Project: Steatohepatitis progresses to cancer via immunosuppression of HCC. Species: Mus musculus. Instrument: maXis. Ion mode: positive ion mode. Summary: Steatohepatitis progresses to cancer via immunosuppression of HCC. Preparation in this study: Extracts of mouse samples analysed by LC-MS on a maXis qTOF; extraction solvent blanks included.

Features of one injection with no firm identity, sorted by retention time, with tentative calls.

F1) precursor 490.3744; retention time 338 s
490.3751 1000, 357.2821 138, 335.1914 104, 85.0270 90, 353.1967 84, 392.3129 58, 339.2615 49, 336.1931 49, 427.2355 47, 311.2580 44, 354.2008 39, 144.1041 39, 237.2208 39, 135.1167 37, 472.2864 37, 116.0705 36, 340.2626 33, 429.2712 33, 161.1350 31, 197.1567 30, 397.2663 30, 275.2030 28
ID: Fragments with one fitting formula: 135.1167 C10H15+, 116.0705 C5H10NO2+. Formula: undetermined. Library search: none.

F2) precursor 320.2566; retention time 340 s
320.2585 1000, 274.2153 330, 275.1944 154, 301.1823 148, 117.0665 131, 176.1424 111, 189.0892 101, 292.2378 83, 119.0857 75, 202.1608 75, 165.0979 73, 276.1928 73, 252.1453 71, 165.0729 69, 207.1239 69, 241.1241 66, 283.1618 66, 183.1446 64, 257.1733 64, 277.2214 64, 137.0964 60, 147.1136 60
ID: Formula: undetermined. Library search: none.

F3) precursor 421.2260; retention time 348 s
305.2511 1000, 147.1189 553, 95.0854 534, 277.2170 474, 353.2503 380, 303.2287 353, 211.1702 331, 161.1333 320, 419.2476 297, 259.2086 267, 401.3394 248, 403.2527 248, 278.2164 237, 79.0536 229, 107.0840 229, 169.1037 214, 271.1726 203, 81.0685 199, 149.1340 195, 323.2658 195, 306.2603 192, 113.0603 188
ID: Fragments with one fitting formula: 95.0854 C7H11+, 79.0536 C6H7+. Formula: undetermined. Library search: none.

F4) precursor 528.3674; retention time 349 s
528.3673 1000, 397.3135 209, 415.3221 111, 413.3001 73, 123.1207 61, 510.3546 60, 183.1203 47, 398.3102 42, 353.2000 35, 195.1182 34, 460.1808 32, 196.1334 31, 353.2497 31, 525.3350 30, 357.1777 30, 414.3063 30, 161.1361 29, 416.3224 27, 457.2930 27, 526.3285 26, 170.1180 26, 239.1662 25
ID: Losses from the precursor: H2O to 510.3546. Formula: undetermined. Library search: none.

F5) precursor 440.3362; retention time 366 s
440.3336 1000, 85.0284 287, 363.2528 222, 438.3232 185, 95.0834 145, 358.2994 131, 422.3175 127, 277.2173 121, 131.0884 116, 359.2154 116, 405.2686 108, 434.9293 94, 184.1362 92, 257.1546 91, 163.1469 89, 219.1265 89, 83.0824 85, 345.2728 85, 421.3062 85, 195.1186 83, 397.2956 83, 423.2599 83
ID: Ion formula probably C25H46NO5+. This scan alone may not settle the call.

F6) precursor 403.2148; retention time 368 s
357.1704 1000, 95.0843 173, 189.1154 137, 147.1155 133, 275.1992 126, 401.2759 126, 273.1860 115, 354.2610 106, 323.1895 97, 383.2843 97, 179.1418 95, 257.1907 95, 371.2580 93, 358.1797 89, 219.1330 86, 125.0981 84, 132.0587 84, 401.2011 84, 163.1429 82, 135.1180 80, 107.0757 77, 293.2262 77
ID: Losses from the precursor: C2H6O to 357.1704. Fragments with one fitting formula: 163.1429 C7H19N2O2+. Formula: undetermined. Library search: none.

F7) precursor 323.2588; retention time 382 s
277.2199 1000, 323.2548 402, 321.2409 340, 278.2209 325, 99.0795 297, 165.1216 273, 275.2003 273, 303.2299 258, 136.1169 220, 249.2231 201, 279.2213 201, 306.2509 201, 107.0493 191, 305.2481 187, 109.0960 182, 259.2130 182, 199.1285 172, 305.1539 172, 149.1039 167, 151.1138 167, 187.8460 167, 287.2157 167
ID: Ion C20H35O3+, likely [M+H]+ of C20H34O3; structure open. Some main peaks are unassigned, so the spectrum may be mixed.

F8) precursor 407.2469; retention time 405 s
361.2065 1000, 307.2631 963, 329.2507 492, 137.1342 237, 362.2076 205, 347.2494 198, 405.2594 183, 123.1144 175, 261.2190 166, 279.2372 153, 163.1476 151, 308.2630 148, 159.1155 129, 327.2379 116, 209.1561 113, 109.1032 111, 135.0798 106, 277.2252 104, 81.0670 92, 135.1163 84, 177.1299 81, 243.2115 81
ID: Fragments with one fitting formula: 163.1476 C12H19+, 135.1163 C10H15+, 135.0798 C9H11O+. Formula: undetermined. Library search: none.

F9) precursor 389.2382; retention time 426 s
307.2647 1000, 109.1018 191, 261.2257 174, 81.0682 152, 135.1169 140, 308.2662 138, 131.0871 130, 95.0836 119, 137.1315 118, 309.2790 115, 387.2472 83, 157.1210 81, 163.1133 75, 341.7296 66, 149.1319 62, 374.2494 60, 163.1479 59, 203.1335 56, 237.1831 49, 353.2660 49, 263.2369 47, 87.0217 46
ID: Losses from the precursor: SO3 to 309.2790. Fragments with one fitting formula: 163.1479 C12H19+, 149.1319 C11H17+, 137.1315 C10H17+, 135.1169 C10H15+. Formula: undetermined. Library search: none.

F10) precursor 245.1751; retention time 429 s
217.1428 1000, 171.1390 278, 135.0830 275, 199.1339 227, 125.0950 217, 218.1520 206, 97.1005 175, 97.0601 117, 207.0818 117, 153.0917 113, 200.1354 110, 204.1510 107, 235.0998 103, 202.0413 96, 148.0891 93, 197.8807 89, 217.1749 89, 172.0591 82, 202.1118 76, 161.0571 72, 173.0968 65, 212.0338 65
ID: Ion formula probably C13H25O4+. This scan alone may not settle the call.

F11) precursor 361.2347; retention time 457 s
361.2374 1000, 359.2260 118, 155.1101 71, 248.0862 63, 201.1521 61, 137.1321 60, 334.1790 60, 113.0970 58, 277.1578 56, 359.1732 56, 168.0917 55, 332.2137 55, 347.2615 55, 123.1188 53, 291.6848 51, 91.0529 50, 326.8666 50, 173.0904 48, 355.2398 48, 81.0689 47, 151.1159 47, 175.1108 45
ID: Fragments with one fitting formula: 137.1321 C10H17+. Formula: undetermined. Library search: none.

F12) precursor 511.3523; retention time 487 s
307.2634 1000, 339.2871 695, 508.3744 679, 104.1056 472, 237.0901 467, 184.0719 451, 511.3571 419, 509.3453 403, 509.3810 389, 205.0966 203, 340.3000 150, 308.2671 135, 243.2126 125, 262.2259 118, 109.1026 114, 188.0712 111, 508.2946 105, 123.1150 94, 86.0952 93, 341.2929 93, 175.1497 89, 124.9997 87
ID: Formula: undetermined. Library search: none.

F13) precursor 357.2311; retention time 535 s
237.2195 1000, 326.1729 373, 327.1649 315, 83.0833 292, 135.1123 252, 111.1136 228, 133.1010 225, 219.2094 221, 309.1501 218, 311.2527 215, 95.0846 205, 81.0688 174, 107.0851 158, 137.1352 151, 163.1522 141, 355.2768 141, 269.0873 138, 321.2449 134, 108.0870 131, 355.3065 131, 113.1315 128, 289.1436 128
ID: Fragments with one fitting formula: 135.1123 C5H15N2O2+, 133.1010 C10H13+, 113.1315 C8H17+, 107.0851 C8H11+, 95.0846 C7H11+. Formula: undetermined. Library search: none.

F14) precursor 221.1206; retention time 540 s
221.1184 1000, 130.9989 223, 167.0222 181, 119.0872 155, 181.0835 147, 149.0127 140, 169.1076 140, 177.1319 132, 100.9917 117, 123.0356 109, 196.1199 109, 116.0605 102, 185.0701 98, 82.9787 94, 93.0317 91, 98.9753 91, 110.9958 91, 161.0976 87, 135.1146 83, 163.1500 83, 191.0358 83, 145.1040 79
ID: Losses from the precursor: C2H4O2 to 161.0976. Formula: undetermined. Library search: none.

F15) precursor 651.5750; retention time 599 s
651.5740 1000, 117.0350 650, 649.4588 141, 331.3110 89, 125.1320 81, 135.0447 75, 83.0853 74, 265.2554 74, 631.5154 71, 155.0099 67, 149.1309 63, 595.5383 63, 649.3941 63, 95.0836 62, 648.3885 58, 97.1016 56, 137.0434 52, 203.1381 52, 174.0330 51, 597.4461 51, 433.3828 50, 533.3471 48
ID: Fragments with one fitting formula: 125.1320 C9H17+, 83.0853 C6H11+. Formula: undetermined. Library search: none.

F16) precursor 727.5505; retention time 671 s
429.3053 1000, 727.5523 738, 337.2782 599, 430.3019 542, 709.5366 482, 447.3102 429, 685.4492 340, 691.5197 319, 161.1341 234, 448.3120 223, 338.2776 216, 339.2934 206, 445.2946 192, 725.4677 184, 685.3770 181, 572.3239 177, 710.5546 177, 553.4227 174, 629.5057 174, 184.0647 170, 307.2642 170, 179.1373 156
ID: Losses from the precursor: H2O to 709.5366. Formula: undetermined. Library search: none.

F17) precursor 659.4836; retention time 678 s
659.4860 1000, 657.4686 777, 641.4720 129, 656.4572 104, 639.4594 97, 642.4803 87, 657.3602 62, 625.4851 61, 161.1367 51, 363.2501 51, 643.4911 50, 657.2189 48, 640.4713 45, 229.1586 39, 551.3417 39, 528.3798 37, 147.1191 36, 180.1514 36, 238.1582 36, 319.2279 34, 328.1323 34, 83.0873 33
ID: Tentative formulas, best first: C35H67N2O9+ 0.15. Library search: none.

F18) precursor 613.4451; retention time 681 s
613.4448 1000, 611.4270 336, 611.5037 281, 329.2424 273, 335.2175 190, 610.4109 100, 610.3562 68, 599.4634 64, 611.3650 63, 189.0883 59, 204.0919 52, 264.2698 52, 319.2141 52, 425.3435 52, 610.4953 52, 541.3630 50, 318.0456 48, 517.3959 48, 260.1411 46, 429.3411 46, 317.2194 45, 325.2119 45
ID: Ion formula probably C36H62NaO6+.

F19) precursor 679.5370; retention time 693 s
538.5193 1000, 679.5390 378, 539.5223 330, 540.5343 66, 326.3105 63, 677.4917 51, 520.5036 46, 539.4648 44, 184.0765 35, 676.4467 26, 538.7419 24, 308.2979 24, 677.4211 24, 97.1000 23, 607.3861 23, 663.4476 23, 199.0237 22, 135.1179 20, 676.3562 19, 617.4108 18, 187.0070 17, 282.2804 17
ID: Probably PE-Cer 34:0;O3, C36H75N2O7P, as [M+H]+. This scan alone may not settle the call. Estimated probability 0.81.
Annotated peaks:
538.5193 = C34H68NO3+
540.5343 = C34H70NO3+
679.5390 = precursor

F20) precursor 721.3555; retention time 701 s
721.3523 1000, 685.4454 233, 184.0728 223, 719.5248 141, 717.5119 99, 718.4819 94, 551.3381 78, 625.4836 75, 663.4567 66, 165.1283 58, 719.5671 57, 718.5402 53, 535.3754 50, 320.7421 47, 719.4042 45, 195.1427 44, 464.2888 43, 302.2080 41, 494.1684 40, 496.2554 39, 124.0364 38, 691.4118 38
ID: Formula: undetermined. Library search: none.

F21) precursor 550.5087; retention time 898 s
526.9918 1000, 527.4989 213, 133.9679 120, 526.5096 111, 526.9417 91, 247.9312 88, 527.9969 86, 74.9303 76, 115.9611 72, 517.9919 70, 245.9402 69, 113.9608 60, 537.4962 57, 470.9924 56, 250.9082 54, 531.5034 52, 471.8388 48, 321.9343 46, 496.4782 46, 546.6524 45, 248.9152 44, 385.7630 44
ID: Likely inorganic or metal-containing ion. Estimated probability 0.65.

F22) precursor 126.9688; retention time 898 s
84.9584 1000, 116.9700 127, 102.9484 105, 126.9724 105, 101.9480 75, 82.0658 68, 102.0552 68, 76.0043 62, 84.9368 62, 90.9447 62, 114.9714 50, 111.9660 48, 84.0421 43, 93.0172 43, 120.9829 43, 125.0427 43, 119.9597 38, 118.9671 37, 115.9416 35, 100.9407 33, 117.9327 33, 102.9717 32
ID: Likely inorganic or metal-containing ion. Estimated probability 0.65.

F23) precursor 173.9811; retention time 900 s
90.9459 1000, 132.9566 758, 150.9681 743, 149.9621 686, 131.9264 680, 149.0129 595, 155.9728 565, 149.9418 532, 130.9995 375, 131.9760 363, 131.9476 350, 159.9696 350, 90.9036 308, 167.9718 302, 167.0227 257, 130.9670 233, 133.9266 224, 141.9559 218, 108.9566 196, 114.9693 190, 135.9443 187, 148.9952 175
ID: Likely inorganic or metal-containing ion. Estimated probability 0.65.
